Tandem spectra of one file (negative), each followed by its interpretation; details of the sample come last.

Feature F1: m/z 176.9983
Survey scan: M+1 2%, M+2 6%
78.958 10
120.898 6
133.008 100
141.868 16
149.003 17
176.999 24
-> Mass differences fit CO to 149.003, CO2 to 133.008. Candidate ion formulas, none certain: C4H5N2O4S- 0.43. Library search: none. tR 81 s. Energy setting: 30.

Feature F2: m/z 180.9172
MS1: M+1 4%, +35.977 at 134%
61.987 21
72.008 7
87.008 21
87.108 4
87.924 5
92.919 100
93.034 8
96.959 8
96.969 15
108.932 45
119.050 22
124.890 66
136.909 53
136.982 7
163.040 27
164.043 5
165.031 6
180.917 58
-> Likely inorganic or metal-containing ion. tR 80 s. Energy setting: 30.

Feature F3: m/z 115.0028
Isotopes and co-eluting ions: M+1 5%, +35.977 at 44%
58.066 4
58.922 3
59.012 18 C2H3O2-
71.013 100 C3H3O2-
71.049 45
115.003 10 C4H3O4- precursor
-> Tentatively Fumaric acid, O=C(O)C=CC(=O)O (C4H4O4, [M-H]-). tR 81 s. Energy setting: 30.
Candidates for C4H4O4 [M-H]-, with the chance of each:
  Fumaric acid, O=C(O)C=CC(=O)O (0.66)
  other (0.34)

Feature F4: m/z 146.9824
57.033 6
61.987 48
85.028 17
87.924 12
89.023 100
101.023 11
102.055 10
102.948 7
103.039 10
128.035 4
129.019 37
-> Formula: undetermined. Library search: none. The spectrum may be mixed. tR 79 s. Energy setting: 30.

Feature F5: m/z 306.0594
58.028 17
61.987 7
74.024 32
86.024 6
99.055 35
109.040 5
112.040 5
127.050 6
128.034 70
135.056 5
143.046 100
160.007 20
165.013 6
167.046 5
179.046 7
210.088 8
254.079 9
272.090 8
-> Candidate ion formulas, none certain: C9H12N3O9- 0.42. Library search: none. The spectrum may be mixed. tR 79 s. Energy setting: 30.

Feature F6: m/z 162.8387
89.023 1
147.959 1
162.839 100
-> Likely inorganic or metal-containing ion. A better scan would help confirm this. tR 81 s. Energy setting: 30.

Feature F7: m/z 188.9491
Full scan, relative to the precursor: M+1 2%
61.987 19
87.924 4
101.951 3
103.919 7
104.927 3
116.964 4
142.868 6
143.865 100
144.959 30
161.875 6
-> Likely inorganic or metal-containing ion. tR 80 s. Energy setting: 30.

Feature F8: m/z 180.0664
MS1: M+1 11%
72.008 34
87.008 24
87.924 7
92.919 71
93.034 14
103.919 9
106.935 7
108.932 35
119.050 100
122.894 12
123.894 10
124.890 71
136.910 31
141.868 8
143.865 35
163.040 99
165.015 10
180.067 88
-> Likely Tyrosine, NC(Cc1ccc(O)cc1)C(=O)O (C9H11NO3, [M-H]-). tR 79 s. Energy setting: 30.

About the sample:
Organism: Homo sapiens
Acquired on: Thermo Q Exactive Orbitrap
Strain: T24 bladder cancer cell line
Time: 24 h
Method: negative mode, reversed phase
Material: cultured cells
Treatment: normoxia (control)
Run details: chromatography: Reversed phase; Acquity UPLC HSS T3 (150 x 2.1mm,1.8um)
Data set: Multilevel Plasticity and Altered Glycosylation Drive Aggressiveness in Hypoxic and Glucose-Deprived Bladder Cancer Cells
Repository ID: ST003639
